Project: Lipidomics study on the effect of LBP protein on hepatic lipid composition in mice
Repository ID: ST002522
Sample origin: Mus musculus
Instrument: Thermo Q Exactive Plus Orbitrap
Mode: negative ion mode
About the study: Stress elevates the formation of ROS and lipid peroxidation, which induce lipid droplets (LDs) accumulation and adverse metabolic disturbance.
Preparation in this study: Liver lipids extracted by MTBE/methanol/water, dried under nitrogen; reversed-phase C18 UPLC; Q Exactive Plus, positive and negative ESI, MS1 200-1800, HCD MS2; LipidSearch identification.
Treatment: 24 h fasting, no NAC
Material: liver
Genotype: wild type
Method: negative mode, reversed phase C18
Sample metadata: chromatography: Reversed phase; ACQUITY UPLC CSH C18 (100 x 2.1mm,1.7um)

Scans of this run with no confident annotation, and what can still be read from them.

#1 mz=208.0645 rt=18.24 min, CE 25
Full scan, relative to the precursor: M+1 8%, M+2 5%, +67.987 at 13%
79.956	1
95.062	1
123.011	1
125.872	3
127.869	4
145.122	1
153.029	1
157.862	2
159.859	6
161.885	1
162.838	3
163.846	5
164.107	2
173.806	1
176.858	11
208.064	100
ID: Likely inorganic or metal-containing ion. Confidence 0.80.

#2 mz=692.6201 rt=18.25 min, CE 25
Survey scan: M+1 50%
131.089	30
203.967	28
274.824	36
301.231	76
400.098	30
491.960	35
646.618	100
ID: Best ion formula, uncertain: C43H82NO5-. Some main peaks are unassigned, so the spectrum may be mixed.

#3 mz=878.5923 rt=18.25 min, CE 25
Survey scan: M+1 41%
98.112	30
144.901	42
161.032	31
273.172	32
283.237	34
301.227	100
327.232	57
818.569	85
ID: Mass differences fit C2H4O2 to 818.569. Fragment formulas: 818.569 C47H81NO8P-, 327.232 C22H31O2-. The ion is C49H85NO10P-.

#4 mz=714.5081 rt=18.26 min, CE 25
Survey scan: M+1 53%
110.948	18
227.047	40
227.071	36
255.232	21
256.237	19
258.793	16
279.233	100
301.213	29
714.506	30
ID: Ion C39H73NO8P-, likely [M-H]- of C39H74NO8P; structure open. Class: Glycerophospholipids. Confidence 0.91.

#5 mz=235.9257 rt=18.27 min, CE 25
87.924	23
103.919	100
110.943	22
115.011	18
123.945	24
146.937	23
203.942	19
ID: Likely inorganic or metal-containing ion. Confidence 0.80. The spectrum may be mixed.

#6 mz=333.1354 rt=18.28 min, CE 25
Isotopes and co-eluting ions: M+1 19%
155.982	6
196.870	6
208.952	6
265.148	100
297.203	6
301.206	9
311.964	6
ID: Best ion formula, uncertain: C13H26NaO6S-. Another ion of the same compound would help confirm this. Confidence 0.76.

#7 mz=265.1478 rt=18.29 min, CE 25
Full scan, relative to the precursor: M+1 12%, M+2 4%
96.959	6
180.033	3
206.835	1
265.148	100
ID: Best ion formula, uncertain: C12H25O4S-.

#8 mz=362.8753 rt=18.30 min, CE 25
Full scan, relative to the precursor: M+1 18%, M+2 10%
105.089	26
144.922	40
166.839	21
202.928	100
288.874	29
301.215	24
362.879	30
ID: Likely inorganic or metal-containing ion. Confidence 0.80.
